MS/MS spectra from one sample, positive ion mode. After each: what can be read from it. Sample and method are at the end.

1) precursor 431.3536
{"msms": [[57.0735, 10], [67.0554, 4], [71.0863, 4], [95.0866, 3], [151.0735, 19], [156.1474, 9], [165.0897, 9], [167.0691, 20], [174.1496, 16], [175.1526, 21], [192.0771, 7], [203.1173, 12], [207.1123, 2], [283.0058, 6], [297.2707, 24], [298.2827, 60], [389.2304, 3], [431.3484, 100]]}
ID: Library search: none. No confident formula. By mass alone: 95.0866 C7H11+, 71.0863 C5H11+, 67.0554 C5H7+. Retention 245 s.

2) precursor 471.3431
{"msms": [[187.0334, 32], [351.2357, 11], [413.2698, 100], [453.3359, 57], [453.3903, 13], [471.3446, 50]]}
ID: Main product ions: 453.3359 C30H45O3+, 413.2698 C26H37O4+. Ion formula probably C30H47O4+. Confidence 0.51. Retention 246 s.
Candidates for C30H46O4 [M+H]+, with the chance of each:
  enoxolone, CC1(C(=O)O)CCC2(C)CCC3(C)C(=CC(=O)C4C5(C)CCC(O)C(C)(C)C5CCC43C)C2C1, p=0.27
  something else, p=0.73

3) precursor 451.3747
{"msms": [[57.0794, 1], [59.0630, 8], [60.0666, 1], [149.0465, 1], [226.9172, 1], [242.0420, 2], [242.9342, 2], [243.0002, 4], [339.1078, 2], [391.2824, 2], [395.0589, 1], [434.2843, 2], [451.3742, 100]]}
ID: Ion formula C26H52NaO4+; adduct and structure open. This ion alone may not settle the call. Retention 282 s.

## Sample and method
Organism or sample type: Homo sapiens
Study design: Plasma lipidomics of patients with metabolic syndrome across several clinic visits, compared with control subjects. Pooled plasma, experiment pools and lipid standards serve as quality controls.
Sample: time: visit 4; material: plasma; clinical group: metabolic syndrome
Dataset: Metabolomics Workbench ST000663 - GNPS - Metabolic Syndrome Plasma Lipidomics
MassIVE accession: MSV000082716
